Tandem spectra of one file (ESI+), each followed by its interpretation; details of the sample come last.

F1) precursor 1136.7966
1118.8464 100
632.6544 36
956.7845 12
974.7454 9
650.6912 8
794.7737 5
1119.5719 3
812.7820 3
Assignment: Ion formula probably C60H114NO18+. A better scan would help confirm this. Much of the strong signal is not assigned to this ion. Elutes at 55.6 min.

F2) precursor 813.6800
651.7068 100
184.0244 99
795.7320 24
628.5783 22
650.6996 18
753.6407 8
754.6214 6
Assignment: Ion formula probably C47H94N2O6P+. A better scan would help confirm this. Elutes at 55.7 min.
Peak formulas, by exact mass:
- 628.5783: C38H79NO3P+ loss of C9H15NO3
- 651.7068: C43H91N2O+ loss of C4H3O5P

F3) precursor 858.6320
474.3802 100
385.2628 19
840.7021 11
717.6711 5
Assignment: Ion formula C51H89NO7P+; adduct and structure open. Class: Glycerophospholipids. A better scan would help confirm this. Elutes at 55.7 min.

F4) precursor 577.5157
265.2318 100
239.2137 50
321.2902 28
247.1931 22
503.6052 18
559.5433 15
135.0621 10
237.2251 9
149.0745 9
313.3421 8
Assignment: Ion formula C37H69O4+; adduct and structure open. A better scan would help confirm this. Elutes at 55.7 min.

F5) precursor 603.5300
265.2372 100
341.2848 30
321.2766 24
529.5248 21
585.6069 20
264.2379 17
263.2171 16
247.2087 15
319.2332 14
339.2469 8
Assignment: Ion formula C39H71O4+; adduct and structure open. A better scan would help confirm this. Much of the strong signal is not assigned to this ion. Elutes at 56.2 min.

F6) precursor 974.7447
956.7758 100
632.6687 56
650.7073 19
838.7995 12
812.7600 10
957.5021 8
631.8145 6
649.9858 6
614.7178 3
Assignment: Ion formula probably C54H104NO13+. A better scan would help confirm this. Much of the strong signal is not assigned to this ion. Elutes at 56.6 min.

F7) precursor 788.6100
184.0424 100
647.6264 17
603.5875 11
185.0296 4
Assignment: Ion formula probably C44H87NO8P+. A better scan would help confirm this. Elutes at 56.7 min.

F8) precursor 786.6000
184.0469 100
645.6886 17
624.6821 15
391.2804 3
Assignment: Ion formula probably C44H85NO8P+. A better scan would help confirm this. Elutes at 56.7 min.

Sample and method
Organism or sample type: Homo sapiens
Acquired on: LTQ Orbitrap Velos
Preparation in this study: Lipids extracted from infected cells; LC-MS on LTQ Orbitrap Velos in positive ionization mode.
Sample: dose: MOI 5; material: cells; method: lipidomics, positive ionization, LTQ Orbitrap Velos; treatment: icSARS-CoV infection; time: 48 h post-infection; strain: 2B4
Title: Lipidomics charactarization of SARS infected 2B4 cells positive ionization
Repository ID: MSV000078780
